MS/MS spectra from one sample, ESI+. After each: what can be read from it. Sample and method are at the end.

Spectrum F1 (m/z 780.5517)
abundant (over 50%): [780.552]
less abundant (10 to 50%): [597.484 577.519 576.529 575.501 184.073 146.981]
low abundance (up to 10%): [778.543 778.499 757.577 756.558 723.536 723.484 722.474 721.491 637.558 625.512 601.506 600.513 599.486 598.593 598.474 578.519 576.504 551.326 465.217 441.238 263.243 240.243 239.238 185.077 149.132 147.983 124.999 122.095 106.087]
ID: Likely formula C44H78NO8P ([M+H]+, ion C44H79NO8P+). It comes off at 3039 s.
Fragment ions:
- 106.087 C4H12NO2+
- 122.095 C8H12N+
- 124.999 C2H6O4P+
- 149.132 C11H17+
- 184.073 C5H15NO4P+
- 239.238 C16H31O+
- 441.238 C23H38O6P+
- 577.519 C37H69O4+
- 598.593 C41H76NO+
- 637.558 C43H73O3+
- 722.474 C40H69NO8P+
- 723.536 C42H76O7P+
- 780.552 C44H79NO8P+ (precursor)

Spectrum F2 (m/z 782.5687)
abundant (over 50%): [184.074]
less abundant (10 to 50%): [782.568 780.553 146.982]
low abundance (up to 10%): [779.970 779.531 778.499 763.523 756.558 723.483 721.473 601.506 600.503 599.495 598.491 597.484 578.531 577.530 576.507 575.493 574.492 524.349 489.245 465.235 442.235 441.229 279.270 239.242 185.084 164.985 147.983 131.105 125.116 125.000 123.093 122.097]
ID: Best ion formula, uncertain: C44H81NO8P+. Likely class: Glycerophospholipids. It comes off at 3057 s.
Fragment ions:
- 122.097 C8H12N+
- 125.000 C2H6O4P+
- 442.235 C22H37NO6P+
- 576.507 C33H71NO4P+
- 756.558 C42H79NO8P+
- 782.568 C44H81NO8P+ (precursor)

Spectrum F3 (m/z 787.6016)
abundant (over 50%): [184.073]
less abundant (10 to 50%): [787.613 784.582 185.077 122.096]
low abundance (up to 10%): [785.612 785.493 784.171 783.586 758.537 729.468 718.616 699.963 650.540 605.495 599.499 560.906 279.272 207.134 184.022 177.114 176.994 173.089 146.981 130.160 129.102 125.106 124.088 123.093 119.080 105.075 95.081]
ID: Best ion formula, uncertain: C43H84N2O8P+. It comes off at 3066 s.
Fragment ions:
- 122.096 C8H12N+
- 129.102 C6H13N2O+
- 184.022 C7H6NO5+
- 184.073 C5H15NO4P+

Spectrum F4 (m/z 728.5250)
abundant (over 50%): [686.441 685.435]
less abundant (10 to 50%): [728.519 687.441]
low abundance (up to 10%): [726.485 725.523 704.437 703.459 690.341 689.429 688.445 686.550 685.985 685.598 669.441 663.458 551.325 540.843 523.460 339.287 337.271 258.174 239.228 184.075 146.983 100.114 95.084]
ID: Best ion formula, uncertain: C38H76NNaO8P+. Another ion of the same compound would help confirm this. Some main peaks are unassigned, so the spectrum may be mixed. It comes off at 3070 s.

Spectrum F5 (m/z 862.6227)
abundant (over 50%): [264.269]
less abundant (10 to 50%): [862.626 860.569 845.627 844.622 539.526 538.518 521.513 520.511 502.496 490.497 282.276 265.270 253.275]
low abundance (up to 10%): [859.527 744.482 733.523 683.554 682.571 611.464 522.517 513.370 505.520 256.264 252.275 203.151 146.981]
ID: A weak lead: Hex2Cer 34:1;O2, C46H87NO13, [M+H]+. It comes off at 3091 s.
Fragment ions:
- 256.264 C16H34NO+
- 264.269 C18H34N+
- 490.497 C33H64NO+
- 502.496 C34H64NO+
- 513.370 C25H53O10+
- 520.511 C34H66NO2+
- 538.518 C34H68NO3+
- 682.571 C44H76NO4+
- 733.523 C43H73O9+
- 844.622 C46H86NO12+
- 862.626 C46H88NO13+ (precursor)

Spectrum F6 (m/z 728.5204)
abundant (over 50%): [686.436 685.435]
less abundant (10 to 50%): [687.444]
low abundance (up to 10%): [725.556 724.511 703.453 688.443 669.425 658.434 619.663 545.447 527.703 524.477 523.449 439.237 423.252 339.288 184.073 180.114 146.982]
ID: Best ion formula, uncertain: C38H76NNaO8P+. Another ion of the same compound would help confirm this. Some main peaks are unassigned, so the spectrum may be mixed. It comes off at 3100 s.

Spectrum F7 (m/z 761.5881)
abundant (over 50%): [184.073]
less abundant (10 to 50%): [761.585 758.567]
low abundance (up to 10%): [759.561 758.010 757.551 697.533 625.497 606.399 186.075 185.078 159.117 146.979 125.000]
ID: Probably PC 34:1, C42H82NO8P, as [M+H]+. What was isolated is the M+1 isotope of that ion. It comes off at 3108 s.

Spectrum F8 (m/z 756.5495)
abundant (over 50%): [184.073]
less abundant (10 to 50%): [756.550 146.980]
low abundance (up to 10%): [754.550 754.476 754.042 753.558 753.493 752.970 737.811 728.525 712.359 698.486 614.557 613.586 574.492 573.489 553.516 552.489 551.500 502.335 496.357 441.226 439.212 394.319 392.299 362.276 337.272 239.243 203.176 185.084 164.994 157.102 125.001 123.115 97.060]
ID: Best ion formula, uncertain: C42H79NO8P+. It comes off at 3171 s.
Fragment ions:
- 125.001 C2H6O4P+
- 184.073 C5H15NO4P+
- 573.489 C37H65O4+
- 756.550 C42H79NO8P+ (precursor)

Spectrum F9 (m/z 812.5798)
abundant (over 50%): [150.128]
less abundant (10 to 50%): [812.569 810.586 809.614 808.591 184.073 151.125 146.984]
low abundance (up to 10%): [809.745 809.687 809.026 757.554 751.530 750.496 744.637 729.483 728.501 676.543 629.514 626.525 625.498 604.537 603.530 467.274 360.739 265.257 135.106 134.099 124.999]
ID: Likely formula C45H82NO9P ([M+H]+, ion C45H83NO9P+). It comes off at 3173 s.
Fragment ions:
- 124.999 C2H6O4P+
- 146.984 C4H4O4P+
- 150.128 C10H16N+
- 184.073 C5H15NO4P+
- 728.501 C43H71NO6P+
- 751.530 C43H76O8P+

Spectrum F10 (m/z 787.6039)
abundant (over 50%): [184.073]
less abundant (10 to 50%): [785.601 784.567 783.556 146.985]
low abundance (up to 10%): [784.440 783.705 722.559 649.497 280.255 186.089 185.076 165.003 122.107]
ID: Best ion formula, uncertain: C44H85NO8P+. What was isolated is the M+1 isotope of that ion. It comes off at 3196 s.

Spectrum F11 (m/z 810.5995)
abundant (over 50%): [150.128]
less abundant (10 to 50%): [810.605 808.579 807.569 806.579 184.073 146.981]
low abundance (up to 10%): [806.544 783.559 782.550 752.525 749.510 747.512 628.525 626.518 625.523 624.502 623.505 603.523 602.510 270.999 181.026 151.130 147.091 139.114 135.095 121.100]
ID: Likely formula C46H84NO8P ([M+H]+, ion C46H85NO8P+). Likely class: Glycerophospholipids. It comes off at 3217 s.
Fragment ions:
- 121.100 C9H13+
- 150.128 C10H16N+
- 181.026 C5H10O5P+
- 184.073 C5H15NO4P+
- 270.999 C10H8O7P+
- 623.505 C34H72O7P+
- 624.502 C33H71NO7P+
- 752.525 C42H75NO8P+
- 810.605 C46H85NO8P+ (precursor)

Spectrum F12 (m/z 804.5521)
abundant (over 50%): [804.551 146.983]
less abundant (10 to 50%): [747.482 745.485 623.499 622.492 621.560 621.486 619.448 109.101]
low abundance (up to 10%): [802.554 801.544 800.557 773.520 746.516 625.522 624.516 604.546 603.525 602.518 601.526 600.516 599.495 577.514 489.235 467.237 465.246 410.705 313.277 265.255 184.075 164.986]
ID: Best ion formula, uncertain: C44H80NNaO8P+. It comes off at 3247 s.
Fragment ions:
- 265.255 C18H33O+
- 489.235 C25H39NaO6P+
- 745.485 C41H71NaO8P+
- 804.551 C44H80NNaO8P+ (precursor)

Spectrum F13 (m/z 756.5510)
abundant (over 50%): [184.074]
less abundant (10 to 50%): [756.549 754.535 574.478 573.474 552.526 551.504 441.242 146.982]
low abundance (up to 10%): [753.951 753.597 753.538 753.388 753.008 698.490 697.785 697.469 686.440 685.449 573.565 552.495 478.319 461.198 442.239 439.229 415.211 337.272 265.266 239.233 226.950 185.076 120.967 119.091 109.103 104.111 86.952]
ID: A weak lead: PC 34:3, C42H79NO8P, [M]+. It comes off at 3264 s.
Fragment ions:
- 109.103 C8H13+
- 120.967 C2H2O4P+
- 337.272 C21H37O3+
- 441.242 C23H38O6P+
- 442.239 C22H37NO6P+
- 551.504 C35H67O4+
- 573.565 C39H73O2+
- 756.549 C42H79NO8P+ (precursor)

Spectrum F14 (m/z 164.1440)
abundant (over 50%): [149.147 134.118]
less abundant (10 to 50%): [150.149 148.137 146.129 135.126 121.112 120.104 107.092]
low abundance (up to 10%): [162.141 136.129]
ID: The ion is C11H18N+. A better scan would help confirm this. Some main peaks are unassigned, so the spectrum may be mixed. It comes off at 3278 s.

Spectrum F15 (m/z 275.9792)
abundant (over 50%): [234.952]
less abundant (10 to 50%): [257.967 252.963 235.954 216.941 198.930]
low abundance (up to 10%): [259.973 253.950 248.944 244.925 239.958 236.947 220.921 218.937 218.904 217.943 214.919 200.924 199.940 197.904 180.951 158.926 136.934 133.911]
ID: Reads as inorganic or metal-containing ion. It comes off at 3297 s.

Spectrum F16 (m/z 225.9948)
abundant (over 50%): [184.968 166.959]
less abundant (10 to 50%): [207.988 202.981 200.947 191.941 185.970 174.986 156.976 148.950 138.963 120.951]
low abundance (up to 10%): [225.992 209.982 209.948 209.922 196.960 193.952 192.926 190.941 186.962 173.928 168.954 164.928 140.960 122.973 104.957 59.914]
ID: Reads as inorganic or metal-containing ion. It comes off at 3301 s.

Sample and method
Sample origin: Homo sapiens
Mass spectrometer: maXis
Study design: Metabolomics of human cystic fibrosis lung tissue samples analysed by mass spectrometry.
Material: lung tissue
Method: maXis instrument
Clinical group: cystic fibrosis
Data set: CysticFibrosis LungTissue
